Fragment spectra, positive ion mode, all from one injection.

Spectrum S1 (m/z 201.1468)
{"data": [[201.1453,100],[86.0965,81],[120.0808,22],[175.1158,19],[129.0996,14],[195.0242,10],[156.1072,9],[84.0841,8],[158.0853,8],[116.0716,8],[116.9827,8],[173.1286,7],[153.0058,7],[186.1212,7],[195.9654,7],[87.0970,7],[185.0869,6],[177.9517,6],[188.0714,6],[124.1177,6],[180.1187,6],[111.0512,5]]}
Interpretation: No formula scored well. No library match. tR 1.8 min.

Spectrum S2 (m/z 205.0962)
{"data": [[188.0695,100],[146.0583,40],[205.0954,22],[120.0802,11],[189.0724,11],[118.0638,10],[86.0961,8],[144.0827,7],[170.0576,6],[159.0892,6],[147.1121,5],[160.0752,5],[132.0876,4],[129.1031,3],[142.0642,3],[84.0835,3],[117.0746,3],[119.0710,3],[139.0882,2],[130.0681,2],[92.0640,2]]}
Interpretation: Likely Tryptophan, NC(Cc1c[nH]c2ccccc12)C(=O)O (C11H12N2O2, [M+H]+). A better scan would help confirm this. tR 1.9 min.
Peak formulas, by exact mass: 118.0638 = C8H8N+ from *c1c[nH]c2ccccc12; 120.0802 = C8H10N+ (loss of C3H3NO2); 160.0752 = C10H10NO+ (loss of CH3NO); 188.0695 = C11H10NO2+ (loss of NH3); 205.0954 = C11H13N2O2+ (precursor)
Structure candidates for C11H12N2O2 [M+H]+, most likely first: Tryptophan, NC(Cc1c[nH]c2ccccc12)C(=O)O 0.81; not listed 0.19

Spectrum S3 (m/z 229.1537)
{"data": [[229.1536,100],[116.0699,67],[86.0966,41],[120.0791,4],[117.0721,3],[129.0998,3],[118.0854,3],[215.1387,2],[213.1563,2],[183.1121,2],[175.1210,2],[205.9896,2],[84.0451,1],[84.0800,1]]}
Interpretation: [M+H]+ of C11H20N2O3; a weak lead is H-Ile-Pro-OH, CCC(C)C(N)C(=O)N1CCCC1C(=O)O or something close to it. tR 1.9 min.
Peak formulas, by exact mass: 86.0966 = C5H12N+; 116.0699 = C5H10NO2+; 229.1536 = C11H21N2O3+ (precursor)
Structure candidates for C11H20N2O3 [M+H]+, most likely first: H-Ile-Pro-OH, CCC(C)C(N)C(=O)N1CCCC1C(=O)O 0.18; Leucylproline, CC(C)CC(N)C(=O)N1CCCC1C(=O)O 0.14; not listed 0.68

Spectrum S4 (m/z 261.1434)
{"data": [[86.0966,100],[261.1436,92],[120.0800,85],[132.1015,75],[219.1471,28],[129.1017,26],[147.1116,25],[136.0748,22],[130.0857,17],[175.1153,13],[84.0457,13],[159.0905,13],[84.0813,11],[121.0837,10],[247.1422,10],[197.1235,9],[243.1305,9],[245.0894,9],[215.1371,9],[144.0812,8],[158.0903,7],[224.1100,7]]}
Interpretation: [M+H]+ of C11H20N2O5; a weak lead is gamma-Glutamylleucine, CC(C)CC(NC(=O)CCC(N)C(=O)O)C(=O)O or something close to it. A better scan would help confirm this. tR 1.9 min.
Peak formulas, by exact mass: 84.0813 = C5H10N+; 86.0966 = C5H12N+; 120.0800 = C8H10N+; 129.1017 = C6H13N2O+; 130.0857 = C6H12NO2+; 132.1015 = C6H14NO2+; 136.0748 = C8H10NO+; 144.0812 = C10H10N+; 147.1116 = C6H15N2O2+; 159.0905 = C10H11N2+; 215.1371 = C10H19N2O3+ (loss of CH2O2); 261.1436 = C11H21N2O5+ (precursor)
Structure candidates for C11H20N2O5 [M+H]+, most likely first: gamma-Glutamylleucine, CC(C)CC(NC(=O)CCC(N)C(=O)O)C(=O)O 0.37; gamma-Glu-Ile, CCC(C)C(NC(=O)CCC(N)C(=O)O)C(=O)O 0.17; 2-[[(4S)-4-amino-4-carboxybutanoyl]amino]hexanoic acid, CCCCC(NC(=O)CCC(N)C(=O)O)C(=O)O 0.05; Glu-Leu, CC(C)CC(NC(=O)C(N)CCC(=O)O)C(=O)O 0.03; not listed 0.38

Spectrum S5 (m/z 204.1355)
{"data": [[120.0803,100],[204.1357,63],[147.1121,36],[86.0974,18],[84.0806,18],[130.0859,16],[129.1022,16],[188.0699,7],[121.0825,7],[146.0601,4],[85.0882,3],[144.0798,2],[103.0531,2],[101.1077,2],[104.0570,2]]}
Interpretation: Small ions: 147.1121 C6H15N2O2+, 86.0974 C5H12N+, 84.0806 C5H10N+. Commonly read as 86.0974 (leucine or isoleucine immonium), 84.0806 (lysine or pipecolate immonium), though other structures fit. No formula scored well. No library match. tR 1.9 min.

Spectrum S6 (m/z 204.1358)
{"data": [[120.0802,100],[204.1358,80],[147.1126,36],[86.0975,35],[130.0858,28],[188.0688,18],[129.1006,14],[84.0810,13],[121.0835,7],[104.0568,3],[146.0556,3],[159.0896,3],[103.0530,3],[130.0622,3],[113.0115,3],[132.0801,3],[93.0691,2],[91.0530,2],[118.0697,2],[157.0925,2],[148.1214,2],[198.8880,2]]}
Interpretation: Small ions: 120.0802 C8H10N+, 84.0810 C5H10N+. Commonly read as 120.0802 (phenylalanine immonium), though other structures fit. No formula scored well. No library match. tR 1.9 min.

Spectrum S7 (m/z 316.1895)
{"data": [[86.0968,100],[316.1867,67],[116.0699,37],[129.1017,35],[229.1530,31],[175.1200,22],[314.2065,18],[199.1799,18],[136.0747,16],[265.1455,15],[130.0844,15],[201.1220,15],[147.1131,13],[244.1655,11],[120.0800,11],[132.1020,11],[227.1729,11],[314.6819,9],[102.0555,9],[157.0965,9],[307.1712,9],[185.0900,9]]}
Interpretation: Small ions: 120.0800 C8H10N+, 116.0699 C5H10NO2+, 102.0555 C4H8NO2+, 86.0968 C5H12N+. Commonly read as 86.0968 (leucine or isoleucine immonium), though other structures fit. No formula scored well. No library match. tR 1.9 min.

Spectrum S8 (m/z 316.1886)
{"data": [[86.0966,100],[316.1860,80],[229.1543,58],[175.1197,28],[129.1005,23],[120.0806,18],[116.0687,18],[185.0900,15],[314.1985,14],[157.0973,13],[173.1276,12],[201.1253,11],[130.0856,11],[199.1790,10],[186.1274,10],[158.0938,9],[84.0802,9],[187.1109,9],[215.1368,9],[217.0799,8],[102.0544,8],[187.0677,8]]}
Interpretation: Small ions: 120.0806 C8H10N+, 102.0544 C4H8NO2+, 86.0966 C5H12N+, 84.0802 C5H10N+. Commonly read as 120.0806 (phenylalanine immonium), 86.0966 (leucine or isoleucine immonium), though other structures fit. No formula scored well. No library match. tR 1.9 min.

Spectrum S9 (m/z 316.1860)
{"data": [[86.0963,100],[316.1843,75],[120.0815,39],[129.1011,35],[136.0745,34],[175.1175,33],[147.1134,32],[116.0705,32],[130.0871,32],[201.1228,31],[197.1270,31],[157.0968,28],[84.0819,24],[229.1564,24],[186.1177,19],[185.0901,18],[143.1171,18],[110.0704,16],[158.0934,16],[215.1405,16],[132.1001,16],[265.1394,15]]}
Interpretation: Best ion formula, uncertain: C14H26N3O5+. tR 2.0 min.
Peak formulas, by exact mass: 86.0963 = C5H12N+; 110.0704 = C5H8N3+; 116.0705 = C5H10NO2+; 120.0815 = C8H10N+; 129.1011 = C6H13N2O+; 136.0745 = C8H10NO+; 143.1171 = C7H15N2O+; 147.1134 = C6H15N2O2+; 157.0968 = C7H13N2O2+; 185.0901 = C8H13N2O3+; 197.1270 = C10H17N2O2+; 201.1228 = C9H17N2O3+; 215.1405 = C13H17N3+•; 265.1394 = C13H19N3O3+•; 316.1843 = C14H26N3O5+ (precursor)

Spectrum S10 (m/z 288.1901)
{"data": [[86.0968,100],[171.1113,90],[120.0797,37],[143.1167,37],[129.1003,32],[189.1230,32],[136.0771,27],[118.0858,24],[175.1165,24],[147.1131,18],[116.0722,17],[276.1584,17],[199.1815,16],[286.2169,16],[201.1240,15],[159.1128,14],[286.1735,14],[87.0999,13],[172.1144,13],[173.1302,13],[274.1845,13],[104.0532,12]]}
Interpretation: Small ions: 118.0858 C5H12NO2+, 86.0968 C5H12N+. Commonly read as 86.0968 (leucine or isoleucine immonium), though other structures fit. Formula candidates: C13H26N3O4+ 0.21. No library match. tR 2.0 min.

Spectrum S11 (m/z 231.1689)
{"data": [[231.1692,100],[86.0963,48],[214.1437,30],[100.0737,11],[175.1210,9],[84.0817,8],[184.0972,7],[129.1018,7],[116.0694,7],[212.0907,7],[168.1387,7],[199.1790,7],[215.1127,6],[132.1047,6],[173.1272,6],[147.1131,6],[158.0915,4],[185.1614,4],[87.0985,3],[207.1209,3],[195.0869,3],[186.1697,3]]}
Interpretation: Likely formula C11H22N2O3 ([M+H]+, ion C11H23N2O3+). tR 2.0 min.
Peak formulas, by exact mass: 84.0817 = C5H10N+; 86.0963 = C5H12N+; 116.0694 = C5H10NO2+; 129.1018 = C6H13N2O+; 147.1131 = C6H15N2O2+ (loss of C5H8O); 168.1387 = C10H18NO+ (loss of CH5NO2); 173.1272 = C8H17N2O2+ (loss of C3H6O); 214.1437 = C11H20NO3+ (loss of NH3); 231.1692 = C11H23N2O3+ (precursor)
Structure candidates for C11H22N2O3 [M+H]+, most likely first: 2-(5-aminopentanoylamino)-4-methylpentanoic acid, CC(C)CC(NC(=O)CCCCN)C(=O)O 0.38; 2-[(4-amino-3-methylbutanoyl)amino]-3-methylpentanoic acid, CCC(C)C(NC(=O)CC(C)CN)C(=O)O 0.03; not listed 0.59

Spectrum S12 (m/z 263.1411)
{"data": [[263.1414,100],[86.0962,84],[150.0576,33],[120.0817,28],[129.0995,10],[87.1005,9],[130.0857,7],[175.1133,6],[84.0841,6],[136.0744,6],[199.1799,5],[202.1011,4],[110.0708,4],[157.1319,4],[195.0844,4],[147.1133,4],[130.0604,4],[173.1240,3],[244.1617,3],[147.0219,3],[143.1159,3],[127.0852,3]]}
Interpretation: Small ions: 120.0817 C8H10N+, 86.0962 C5H12N+. Commonly read as 120.0817 (phenylalanine immonium), 86.0962 (leucine or isoleucine immonium), though other structures fit. Formula candidates: C11H23N2O3S+ 0.48. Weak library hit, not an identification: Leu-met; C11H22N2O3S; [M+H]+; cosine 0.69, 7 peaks. tR 2.0 min.

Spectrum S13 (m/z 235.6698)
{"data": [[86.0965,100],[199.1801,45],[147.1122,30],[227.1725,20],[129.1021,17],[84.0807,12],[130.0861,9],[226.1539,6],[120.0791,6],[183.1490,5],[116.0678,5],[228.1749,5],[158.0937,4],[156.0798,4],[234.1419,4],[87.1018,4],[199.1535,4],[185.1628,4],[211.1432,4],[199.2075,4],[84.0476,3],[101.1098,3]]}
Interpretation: No formula scored well. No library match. tR 2.0 min.

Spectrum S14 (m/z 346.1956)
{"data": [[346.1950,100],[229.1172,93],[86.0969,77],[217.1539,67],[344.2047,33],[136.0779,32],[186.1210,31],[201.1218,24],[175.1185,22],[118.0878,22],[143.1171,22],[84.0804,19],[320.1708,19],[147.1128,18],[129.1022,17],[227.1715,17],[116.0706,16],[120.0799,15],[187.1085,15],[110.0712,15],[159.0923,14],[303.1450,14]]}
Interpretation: Best ion formula, uncertain: C15H28N3O6+. tR 2.1 min.
Peak formulas, by exact mass: 84.0804 = C5H10N+; 86.0969 = C5H12N+; 110.0712 = C5H8N3+; 116.0706 = C5H10NO2+; 120.0799 = C8H10N+; 129.1022 = C6H13N2O+; 143.1171 = C7H15N2O+; 147.1128 = C6H15N2O2+; 159.0923 = C10H11N2+; 187.1085 = C8H15N2O3+; 201.1218 = C9H17N2O3+; 217.1539 = C10H21N2O3+; 229.1172 = C10H17N2O4+; 346.1950 = C15H28N3O6+ (precursor)
Structure candidates for C15H27N3O6 [M+H]+, most likely first: Leu-Asp-Val, CC(C)CC(N)C(=O)NC(CC(=O)O)C(=O)NC(C(=O)O)C(C)C 0.14; Glu-Val-Val, CC(C)C(NC(=O)C(NC(=O)C(N)CCC(=O)O)C(C)C)C(=O)O 0.05; not listed 0.81

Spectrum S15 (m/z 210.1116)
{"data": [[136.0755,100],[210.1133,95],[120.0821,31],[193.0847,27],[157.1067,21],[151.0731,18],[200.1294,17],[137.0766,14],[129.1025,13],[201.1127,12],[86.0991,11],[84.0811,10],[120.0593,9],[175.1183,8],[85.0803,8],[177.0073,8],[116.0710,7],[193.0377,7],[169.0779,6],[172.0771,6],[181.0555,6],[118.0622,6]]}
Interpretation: Likely formula C11H15NO3 ([M+H]+, ion C11H16NO3+). tR 2.1 min.

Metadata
Organism: Mus musculus
MS platform: maXis
Study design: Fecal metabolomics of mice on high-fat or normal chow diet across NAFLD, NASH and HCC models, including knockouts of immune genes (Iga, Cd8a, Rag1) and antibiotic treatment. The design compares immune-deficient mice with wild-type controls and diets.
Time: 11 months
Health: NASH, obesity, HCC
Method: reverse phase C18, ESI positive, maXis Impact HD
Treatment: high-fat diet
Strain: C57Bl/6
Material: feces
Antibiotics: none
Extract: ethanol-water (9:1)
Genotype: wild type
Title: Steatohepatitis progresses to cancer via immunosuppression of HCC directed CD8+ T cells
